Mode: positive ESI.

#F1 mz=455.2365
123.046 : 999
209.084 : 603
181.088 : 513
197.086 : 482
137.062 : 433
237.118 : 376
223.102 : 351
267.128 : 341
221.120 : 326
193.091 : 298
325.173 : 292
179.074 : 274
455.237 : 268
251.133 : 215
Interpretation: Formula candidates: C26H35N2O3S+, score 0.17. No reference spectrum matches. Elutes at 713 s.

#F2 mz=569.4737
217.194 : 999 <C16H25+>
253.215 : 959 <C16H29O2+>
263.235 : 670 <C18H31O+>
235.203 : 639
135.116 : 500 <C10H15+>
281.245 : 479
123.042 : 470
147.116 : 438 <C11H15+>
121.100 : 426 <C9H13+>
109.101 : 404 <C8H13+>
245.227 : 356 <C18H29+>
179.143 : 348 <C12H19O+>
97.101 : 335 <C7H13+>
161.132 : 329 <C12H17+>
Interpretation: Ion formula probably C34H65O6+. Another ion of the same compound would help confirm this. Estimated probability 0.59. Elutes at 497 s.

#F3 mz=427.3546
165.091 : 999 <C10H13O2+>
177.091 : 116 <C11H13O2+>
166.093 : 115
205.122 : 115 <C13H17O2+>
123.042 : 113
149.096 : 105 <C10H13O+>
197.079 : 100
203.106 : 97 <C13H15O2+>
163.110 : 96
109.101 : 93 <C8H13+>
191.108 : 91 <C12H15O2+>
123.081 : 81 <C8H11O+>
123.113 : 72
237.108 : 72
Interpretation: Ion formula probably C29H47O2+. Estimated probability 0.54. Elutes at 493 s.

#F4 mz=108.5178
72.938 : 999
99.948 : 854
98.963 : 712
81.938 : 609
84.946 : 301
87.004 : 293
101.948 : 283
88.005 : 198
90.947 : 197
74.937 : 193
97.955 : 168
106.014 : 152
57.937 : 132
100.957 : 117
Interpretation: Likely inorganic or metal-containing ion. Estimated probability 0.80. Elutes at 740 s.

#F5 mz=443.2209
123.040 : 999 <C5H8NaO2+>
255.120 : 485 <C11H20NaO5+>
181.081 : 441
197.077 : 348 <C8H14NaO4+>
137.057 : 333 <C6H10NaO2+>
295.146 : 306
123.080 : 304 <C8H11O+>
311.148 : 284 <C14H24NaO6+>
193.081 : 275
109.101 : 266 <C8H13+>
177.087 : 259
209.077 : 259 <C9H14NaO4+>
441.366 : 245
183.060 : 237
Interpretation: Ion formula probably C20H36NaO9+. A better scan would help confirm this. Estimated probability 0.58. Elutes at 531 s.

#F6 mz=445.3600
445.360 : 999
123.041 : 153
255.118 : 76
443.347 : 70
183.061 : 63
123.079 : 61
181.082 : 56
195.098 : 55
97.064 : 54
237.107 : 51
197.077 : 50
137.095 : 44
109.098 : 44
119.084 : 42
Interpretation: No confident formula. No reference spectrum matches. Elutes at 526 s.

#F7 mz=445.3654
151.075 : 999 <C9H11O2+>
165.090 : 685 <C10H13O2+>
191.106 : 255 <C12H15O2+>
123.041 : 222
123.079 : 171 <C8H11O+>
177.090 : 168 <C11H13O2+>
181.082 : 163
255.118 : 154
205.121 : 136 <C13H17O2+>
137.057 : 122
237.107 : 117
237.144 : 98
445.367 : 92 <C29H49O3+ (precursor)>
97.065 : 92 <C6H9O+>
Interpretation: Ion formula probably C29H49O3+. A better scan would help confirm this. Estimated probability 0.76. Elutes at 502 s.

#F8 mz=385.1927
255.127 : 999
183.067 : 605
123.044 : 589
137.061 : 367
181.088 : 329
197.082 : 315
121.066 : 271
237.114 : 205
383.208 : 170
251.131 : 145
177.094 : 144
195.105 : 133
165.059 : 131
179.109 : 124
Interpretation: Likely calcium adduct ion: CaC17H33N2O3S+. Estimated probability 0.59. Elutes at 639 s.

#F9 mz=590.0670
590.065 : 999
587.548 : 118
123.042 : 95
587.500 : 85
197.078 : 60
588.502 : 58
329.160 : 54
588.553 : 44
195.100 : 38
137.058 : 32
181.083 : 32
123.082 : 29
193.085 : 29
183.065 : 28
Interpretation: Likely inorganic or metal-containing ion. A better scan would help confirm this. Estimated probability 0.76. Elutes at 592 s.

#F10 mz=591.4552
591.456 : 999 <C34H64NaO6+ (precursor)>
123.041 : 264 <C5H8NaO2+>
255.118 : 185
181.084 : 175 <C8H14NaO3+>
589.413 : 129
197.077 : 128 <C8H14NaO4+>
329.155 : 125
193.082 : 98
293.207 : 85 <C16H30NaO3+>
121.101 : 80 <C9H13+>
209.077 : 73 <C9H14NaO4+>
589.298 : 73
137.057 : 71 <C6H10NaO2+>
269.136 : 71 <C12H22NaO5+>
Interpretation: Ion formula probably C34H64NaO6+. A better scan would help confirm this. Estimated probability 0.70. Elutes at 498 s.
Candidates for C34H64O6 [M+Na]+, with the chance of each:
0.10 4,7-di(nonanoyloxy)heptyl nonanoate, CCCCCCCCC(=O)OCCCC(CCCOC(=O)CCCCCCCC)OC(=O)CCCCCCCC
0.90 other

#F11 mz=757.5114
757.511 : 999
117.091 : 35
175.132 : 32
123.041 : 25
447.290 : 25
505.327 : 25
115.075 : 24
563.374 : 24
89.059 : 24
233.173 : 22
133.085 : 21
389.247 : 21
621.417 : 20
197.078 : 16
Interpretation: Fragments with one fitting formula: 89.059 C4H9O2+. Often a marker: 89.059 (polyethylene glycol unit); isomers are possible. No confident formula. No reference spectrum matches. Elutes at 551 s.

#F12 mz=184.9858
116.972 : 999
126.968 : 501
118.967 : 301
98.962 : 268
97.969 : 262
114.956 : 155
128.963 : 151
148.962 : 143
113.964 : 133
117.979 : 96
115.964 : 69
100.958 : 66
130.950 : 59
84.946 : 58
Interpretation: Likely inorganic or metal-containing ion. Estimated probability 0.80. Elutes at 739 s.

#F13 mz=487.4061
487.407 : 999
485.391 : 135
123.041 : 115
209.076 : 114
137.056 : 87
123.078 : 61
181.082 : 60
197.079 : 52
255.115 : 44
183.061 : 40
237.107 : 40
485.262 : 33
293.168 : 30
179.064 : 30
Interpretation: No confident formula. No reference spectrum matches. Elutes at 561 s.

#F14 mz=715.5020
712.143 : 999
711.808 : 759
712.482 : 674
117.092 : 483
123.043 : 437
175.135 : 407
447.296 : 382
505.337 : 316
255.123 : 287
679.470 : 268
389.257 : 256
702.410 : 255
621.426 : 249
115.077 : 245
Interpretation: Fragments with one fitting formula: 115.077 C6H11O2+. No confident formula. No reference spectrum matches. Elutes at 597 s.

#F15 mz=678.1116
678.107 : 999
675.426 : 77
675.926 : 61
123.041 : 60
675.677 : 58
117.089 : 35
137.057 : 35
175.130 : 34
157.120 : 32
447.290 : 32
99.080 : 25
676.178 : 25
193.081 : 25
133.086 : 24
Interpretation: No confident formula. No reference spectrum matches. Elutes at 575 s.

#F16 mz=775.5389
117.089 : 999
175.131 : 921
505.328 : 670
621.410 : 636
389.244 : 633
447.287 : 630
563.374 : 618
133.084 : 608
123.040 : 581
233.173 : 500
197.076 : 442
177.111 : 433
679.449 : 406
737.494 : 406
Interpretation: No confident formula. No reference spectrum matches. Elutes at 563 s.

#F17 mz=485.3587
485.359 : 999 <C29H50NaO4+ (precursor)>
123.040 : 124 <C5H8NaO2+>
209.078 : 123 <C9H14NaO4+>
181.082 : 113 <C8H14NaO3+>
137.057 : 92 <C6H10NaO2+>
123.083 : 89
251.124 : 79 <C12H20NaO4+>
195.094 : 78
121.063 : 72 <C6H10NaO+>
483.254 : 72
165.088 : 63 <C8H14NaO2+>
295.152 : 61
267.120 : 61
187.036 : 60 <C9H8NaO3+>
Interpretation: C29H50NaO4+; most likely C29H50O4 as [M+Na]+. No structure assigned. Another ion of the same compound would help confirm this. Estimated probability 0.88. Elutes at 494 s.

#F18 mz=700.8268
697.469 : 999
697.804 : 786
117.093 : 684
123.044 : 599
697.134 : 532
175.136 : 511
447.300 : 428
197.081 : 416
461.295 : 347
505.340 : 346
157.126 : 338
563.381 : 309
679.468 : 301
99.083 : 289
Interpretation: Fragments with one fitting formula: 117.093 C6H13O2+. No confident formula. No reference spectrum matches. Elutes at 598 s.

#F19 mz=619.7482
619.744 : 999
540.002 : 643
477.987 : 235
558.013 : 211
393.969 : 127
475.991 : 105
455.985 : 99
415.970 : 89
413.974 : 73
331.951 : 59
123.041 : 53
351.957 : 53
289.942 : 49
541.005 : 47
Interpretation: Likely inorganic or metal-containing ion. Estimated probability 0.80. Elutes at 585 s.

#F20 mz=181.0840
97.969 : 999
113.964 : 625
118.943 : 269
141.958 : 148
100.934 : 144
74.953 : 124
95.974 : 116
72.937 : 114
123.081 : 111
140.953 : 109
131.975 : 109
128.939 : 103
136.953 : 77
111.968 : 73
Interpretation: Likely inorganic or metal-containing ion. Estimated probability 0.80. Elutes at 747 s.

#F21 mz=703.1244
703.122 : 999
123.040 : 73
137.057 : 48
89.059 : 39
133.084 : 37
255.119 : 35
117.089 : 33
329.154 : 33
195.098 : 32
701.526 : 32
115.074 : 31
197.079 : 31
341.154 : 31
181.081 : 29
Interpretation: Fragments with one fitting formula: 89.059 C4H9O2+. Often a marker: 89.059 (polyethylene glycol unit); isomers are possible. No confident formula. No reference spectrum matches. Elutes at 558 s.

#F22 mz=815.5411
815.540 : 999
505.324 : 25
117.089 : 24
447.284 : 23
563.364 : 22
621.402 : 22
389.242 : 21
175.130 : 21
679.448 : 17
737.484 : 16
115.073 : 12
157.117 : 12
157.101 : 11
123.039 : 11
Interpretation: Fragments with one fitting formula: 157.101 C12H13+. No confident formula. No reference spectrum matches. Elutes at 570 s.

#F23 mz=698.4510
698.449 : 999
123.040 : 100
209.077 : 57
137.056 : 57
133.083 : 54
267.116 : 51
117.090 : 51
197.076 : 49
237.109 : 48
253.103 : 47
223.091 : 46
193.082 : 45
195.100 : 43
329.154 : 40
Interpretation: No confident formula. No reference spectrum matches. Elutes at 547 s.

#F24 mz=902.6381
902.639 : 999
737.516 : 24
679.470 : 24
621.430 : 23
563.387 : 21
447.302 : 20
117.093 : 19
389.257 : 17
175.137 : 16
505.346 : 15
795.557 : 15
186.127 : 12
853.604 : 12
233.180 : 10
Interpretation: No confident formula. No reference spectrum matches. Elutes at 602 s.

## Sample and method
Organism: Mus musculus
Mass spectrometer: maXis
Preparation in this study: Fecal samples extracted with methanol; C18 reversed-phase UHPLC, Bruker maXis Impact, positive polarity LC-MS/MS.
Extract: methanol
Material: feces
Method: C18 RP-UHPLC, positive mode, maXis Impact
Study: SEED Mouse Fecal
Keywords: mouse, fecal, SEED
